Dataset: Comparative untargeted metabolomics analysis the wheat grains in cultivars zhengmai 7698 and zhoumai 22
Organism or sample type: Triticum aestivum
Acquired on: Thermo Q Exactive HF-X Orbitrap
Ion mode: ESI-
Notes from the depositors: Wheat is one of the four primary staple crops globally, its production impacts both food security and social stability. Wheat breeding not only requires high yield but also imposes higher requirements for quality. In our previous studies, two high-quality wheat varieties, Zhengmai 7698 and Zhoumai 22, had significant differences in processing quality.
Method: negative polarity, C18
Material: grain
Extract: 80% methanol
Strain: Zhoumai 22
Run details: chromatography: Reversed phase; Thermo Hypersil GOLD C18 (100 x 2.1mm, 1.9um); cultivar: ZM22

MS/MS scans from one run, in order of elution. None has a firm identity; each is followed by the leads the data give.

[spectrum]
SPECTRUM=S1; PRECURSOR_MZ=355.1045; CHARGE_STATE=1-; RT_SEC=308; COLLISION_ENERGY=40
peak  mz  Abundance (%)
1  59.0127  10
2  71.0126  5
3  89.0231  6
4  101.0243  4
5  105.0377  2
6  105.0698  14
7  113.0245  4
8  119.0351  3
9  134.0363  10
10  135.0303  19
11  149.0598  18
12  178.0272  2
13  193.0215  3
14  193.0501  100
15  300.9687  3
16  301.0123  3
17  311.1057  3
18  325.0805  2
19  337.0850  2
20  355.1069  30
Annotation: [M-H]- of C16H20O9; a weak lead is COc1ccc(C=CC(=O)O)c(OC2OC(CO)C(O)C(O)C2O)c1 or something close to it. Confidence 0.58.
Fragment ions: 193.0501: C10H9O4-; 149.0598: C9H9O2-; 134.0363: C8H6O2-•; 105.0698: C8H9-; 89.0231: C3H5O3-; 71.0126: C3H3O2-; 59.0127: C2H3O2-
Ranked candidates for C16H20O9 [M-H]-: 1-O-2'-Hydroxy-4'-methoxycinnamoyl-b-glucose, COc1ccc(C=CC(=O)OC2OC(CO)C(O)C(O)C2O)c(O)c1: 4%; Feruloyl Hexoside, COc1cc(C=CC(=O)OC2OC(CO)C(O)C(O)C2O)ccc1O: 3%; COc1ccc(C=CC(=O)O)c(OC2OC(CO)C(O)C(O)C2O)c1: 3%; other: 90%

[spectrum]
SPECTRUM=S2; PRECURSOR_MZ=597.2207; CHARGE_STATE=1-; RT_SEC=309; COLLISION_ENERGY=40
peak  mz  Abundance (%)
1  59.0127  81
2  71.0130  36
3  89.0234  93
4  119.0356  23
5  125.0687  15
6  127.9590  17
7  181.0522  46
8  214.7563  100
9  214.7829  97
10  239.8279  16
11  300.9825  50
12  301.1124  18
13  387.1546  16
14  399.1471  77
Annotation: C28H37O14-; most likely C28H38O14 as [M-H]-. No structure assigned. A better scan would help confirm this. Confidence 0.92.
Fragment ions: 399.1471: C15H27O12-; 301.1124: C10H21O10-; 89.0234: C3H5O3-; 71.0130: C3H3O2-; 59.0127: C2H3O2-
Ranked candidates for C28H38O14 [M-H]-: COc1cc(C2OCC(C(OC3OC(CO)C(O)C(O)C3O)c3cc(OC)c(O)c(OC)c3)C2CO)cc(OC)c1O (in silico): 8%; COc1cc(C(O)C2COC(c3cc(OC)c(O)c(OC)c3)C2COC2OC(CO)C(O)C(O)C2O)cc(OC)c1O (in silico): 6%; ligraminol B, COc1cc(C2OC(c3cc(OC)c(O)c(OC)c3)C(COC3OC(CO)C(O)C(O)C3O)C2CO)cc(OC)c1O: 3%; other: 83%

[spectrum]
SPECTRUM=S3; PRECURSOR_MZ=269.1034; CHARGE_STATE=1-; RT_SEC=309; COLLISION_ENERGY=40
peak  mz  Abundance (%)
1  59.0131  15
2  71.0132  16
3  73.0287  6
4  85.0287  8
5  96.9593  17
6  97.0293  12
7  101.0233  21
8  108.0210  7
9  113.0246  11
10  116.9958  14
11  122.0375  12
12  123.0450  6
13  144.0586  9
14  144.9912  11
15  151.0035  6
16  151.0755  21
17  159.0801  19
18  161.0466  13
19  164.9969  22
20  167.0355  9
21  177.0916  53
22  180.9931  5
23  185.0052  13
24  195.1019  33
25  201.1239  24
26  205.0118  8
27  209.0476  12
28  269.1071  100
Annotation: Mass differences fit C2H2O3 to 195.1019, C6H10O4 to 123.0450.

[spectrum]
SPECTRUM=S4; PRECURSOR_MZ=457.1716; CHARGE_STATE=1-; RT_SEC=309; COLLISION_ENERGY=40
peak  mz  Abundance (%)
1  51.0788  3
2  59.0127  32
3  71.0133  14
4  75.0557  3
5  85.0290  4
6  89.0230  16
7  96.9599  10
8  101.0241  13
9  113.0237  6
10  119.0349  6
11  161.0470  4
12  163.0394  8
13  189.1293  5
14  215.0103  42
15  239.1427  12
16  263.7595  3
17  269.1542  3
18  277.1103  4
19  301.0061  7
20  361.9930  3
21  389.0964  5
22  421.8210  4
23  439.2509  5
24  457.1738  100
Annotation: Not annotated.

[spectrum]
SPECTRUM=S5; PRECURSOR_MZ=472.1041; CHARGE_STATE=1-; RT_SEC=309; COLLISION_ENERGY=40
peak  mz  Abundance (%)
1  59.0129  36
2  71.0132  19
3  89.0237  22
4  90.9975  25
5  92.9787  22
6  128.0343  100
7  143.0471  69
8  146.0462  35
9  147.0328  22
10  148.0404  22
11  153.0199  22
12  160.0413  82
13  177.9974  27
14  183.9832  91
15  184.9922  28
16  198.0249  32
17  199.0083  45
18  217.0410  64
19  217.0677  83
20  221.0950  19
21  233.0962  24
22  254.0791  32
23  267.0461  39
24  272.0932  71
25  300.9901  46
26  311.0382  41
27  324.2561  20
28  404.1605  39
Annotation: No annotation. The spectrum may be mixed.

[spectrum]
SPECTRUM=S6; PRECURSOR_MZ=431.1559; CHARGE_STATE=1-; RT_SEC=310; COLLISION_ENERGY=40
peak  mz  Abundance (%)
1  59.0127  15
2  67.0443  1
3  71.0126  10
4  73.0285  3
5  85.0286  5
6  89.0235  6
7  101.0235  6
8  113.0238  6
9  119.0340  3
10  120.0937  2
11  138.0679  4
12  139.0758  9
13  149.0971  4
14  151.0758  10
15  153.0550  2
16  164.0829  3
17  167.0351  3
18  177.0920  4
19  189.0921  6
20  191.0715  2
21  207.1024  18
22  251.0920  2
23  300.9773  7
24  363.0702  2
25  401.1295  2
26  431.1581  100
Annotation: No confident match or formula.

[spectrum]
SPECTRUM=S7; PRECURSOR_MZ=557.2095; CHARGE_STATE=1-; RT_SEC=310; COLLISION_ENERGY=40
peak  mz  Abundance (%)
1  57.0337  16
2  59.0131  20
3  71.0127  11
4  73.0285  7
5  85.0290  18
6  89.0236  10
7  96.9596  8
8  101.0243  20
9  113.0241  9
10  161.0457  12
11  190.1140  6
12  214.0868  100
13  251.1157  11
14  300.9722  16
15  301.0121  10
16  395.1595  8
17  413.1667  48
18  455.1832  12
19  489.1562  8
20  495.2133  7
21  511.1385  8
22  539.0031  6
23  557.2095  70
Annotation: No confident match or formula.

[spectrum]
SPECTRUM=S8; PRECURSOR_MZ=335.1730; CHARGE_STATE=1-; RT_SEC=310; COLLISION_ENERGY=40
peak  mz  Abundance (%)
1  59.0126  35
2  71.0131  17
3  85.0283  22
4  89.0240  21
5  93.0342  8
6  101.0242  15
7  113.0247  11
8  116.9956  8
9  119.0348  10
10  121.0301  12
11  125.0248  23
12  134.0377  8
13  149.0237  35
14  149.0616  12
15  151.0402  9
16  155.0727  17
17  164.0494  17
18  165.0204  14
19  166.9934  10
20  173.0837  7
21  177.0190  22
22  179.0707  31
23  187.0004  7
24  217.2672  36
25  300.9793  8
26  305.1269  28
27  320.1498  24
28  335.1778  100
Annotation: Unassigned. The spectrum may be mixed.

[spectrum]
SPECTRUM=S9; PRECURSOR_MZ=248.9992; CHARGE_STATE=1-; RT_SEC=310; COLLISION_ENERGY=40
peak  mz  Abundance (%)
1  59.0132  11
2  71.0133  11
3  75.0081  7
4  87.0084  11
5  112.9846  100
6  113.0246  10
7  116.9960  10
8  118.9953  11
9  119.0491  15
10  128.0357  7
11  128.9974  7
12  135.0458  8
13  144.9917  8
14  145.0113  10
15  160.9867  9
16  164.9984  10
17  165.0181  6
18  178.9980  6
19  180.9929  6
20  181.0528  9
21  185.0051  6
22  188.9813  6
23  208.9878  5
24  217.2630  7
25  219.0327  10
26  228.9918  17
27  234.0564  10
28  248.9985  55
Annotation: Not annotated. The spectrum may be mixed.

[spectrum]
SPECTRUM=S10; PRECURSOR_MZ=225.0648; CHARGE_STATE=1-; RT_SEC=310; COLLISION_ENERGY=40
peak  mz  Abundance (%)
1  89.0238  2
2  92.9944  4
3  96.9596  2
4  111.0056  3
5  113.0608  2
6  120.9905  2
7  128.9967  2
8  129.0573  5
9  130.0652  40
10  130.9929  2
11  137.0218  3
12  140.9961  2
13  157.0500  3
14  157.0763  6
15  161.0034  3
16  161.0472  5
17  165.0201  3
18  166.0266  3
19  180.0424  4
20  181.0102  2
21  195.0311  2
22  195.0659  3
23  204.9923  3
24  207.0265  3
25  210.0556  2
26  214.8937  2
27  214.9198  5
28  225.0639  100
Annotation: [M+Na-2H]- of C11H12N2O2, probably Tryptophan, NC(Cc1c[nH]c2ccccc12)C(=O)O. Class: Indoles and derivatives. This ion alone may not settle the call. Confidence 0.86.
Fragment ions: 225.0639: precursor; 180.0424: C10H7NNaO- loss of CH3NO; 166.0266: C9H5NNaO- loss of C2H5NO; 161.0472: C9H7NO2-•; 157.0763: C10H9N2- (*C(N)Cc1c[nH]c2ccccc12); 130.0652: C9H8N- (*Cc1c[nH]c2ccccc12); 129.0573: C9H7N-•; 92.9944: C3H2NaO2-

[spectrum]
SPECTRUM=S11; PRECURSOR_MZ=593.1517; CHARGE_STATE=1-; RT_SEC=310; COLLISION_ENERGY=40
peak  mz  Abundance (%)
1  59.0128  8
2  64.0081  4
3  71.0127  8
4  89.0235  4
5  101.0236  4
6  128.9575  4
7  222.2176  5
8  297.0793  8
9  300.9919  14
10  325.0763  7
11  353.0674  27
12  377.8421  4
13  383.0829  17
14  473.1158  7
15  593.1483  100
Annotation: C27H29O15-; most likely C27H30O15 as [M-H]-. No structure assigned.

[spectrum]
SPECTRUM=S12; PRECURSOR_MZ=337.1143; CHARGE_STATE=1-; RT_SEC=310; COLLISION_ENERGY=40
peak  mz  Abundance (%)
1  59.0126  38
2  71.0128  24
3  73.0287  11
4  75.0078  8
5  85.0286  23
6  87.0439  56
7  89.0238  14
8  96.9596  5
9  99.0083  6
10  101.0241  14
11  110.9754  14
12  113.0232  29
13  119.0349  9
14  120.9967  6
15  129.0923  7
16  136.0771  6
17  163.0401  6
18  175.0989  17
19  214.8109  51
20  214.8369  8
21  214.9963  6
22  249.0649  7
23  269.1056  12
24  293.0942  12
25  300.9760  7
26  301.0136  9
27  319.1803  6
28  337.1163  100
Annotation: Unknown. The spectrum may be mixed.

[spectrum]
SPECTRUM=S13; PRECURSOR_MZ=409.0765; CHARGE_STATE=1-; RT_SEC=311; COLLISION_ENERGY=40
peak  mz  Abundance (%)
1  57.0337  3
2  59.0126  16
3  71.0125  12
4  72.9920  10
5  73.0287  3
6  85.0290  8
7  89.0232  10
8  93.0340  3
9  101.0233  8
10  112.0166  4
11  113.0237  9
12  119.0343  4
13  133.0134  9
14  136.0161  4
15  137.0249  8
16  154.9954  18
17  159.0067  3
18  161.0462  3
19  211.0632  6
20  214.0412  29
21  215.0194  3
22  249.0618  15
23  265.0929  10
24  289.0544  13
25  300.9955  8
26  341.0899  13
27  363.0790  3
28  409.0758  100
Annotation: Unassigned.

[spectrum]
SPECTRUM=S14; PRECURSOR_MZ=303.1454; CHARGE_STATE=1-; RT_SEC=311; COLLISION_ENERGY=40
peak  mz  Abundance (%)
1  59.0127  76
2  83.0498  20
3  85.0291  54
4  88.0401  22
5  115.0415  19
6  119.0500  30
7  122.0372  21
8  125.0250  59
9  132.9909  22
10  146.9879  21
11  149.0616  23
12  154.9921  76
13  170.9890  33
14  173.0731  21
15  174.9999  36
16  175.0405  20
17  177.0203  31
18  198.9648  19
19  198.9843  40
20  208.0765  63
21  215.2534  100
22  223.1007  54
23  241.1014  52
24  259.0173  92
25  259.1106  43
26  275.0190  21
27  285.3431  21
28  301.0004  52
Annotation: Unknown. The spectrum may be mixed.

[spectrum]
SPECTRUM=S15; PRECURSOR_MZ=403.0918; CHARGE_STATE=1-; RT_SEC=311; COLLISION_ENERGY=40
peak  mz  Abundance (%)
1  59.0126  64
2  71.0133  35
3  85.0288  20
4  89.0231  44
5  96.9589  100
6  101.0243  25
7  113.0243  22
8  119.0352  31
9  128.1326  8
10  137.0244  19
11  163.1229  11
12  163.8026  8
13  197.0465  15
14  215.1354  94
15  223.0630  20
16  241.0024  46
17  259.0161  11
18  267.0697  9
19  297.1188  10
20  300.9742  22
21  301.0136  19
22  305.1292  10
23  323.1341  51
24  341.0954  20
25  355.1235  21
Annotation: Mass differences fit SO3 to 323.1341. The spectrum may be mixed.

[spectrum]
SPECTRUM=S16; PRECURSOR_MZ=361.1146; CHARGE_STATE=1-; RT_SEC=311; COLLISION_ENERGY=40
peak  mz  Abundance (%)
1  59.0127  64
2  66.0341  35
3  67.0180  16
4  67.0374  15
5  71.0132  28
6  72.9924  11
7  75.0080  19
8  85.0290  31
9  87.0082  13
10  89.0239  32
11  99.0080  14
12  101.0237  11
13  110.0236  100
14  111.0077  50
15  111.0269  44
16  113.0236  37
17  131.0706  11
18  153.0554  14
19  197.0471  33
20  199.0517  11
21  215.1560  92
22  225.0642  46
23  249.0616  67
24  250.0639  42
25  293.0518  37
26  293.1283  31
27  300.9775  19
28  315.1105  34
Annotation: Ion formula probably C15H21O10-. The spectrum may be mixed.

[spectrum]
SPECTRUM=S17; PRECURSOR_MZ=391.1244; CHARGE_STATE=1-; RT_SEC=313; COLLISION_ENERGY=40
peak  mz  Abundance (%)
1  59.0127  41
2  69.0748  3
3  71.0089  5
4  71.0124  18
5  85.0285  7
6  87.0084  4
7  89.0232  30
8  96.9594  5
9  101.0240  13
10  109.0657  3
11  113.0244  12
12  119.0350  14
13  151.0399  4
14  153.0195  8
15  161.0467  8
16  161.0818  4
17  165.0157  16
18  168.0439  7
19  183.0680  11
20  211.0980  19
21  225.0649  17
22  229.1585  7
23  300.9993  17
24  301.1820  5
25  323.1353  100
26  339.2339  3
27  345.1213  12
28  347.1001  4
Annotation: Composition C16H23O11-; not identified further.

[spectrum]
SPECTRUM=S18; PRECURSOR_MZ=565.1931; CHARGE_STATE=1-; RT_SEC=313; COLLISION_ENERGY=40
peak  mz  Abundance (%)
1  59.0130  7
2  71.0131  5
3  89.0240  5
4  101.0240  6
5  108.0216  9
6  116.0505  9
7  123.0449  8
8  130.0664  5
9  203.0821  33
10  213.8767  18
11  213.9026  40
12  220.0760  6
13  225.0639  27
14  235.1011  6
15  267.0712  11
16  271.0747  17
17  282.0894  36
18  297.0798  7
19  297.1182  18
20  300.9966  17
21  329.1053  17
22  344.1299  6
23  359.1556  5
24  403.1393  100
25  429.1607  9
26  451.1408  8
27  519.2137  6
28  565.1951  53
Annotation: Unassigned.

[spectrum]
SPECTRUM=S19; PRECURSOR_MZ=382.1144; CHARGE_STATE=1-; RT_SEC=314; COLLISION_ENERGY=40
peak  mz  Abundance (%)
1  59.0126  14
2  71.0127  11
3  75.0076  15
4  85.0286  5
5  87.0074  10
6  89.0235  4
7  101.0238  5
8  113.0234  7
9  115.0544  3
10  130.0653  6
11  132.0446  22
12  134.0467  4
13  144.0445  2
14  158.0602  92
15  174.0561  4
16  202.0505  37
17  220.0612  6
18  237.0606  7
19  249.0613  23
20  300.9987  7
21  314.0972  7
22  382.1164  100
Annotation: Mass differences fit C6H12O6 to 202.0505.
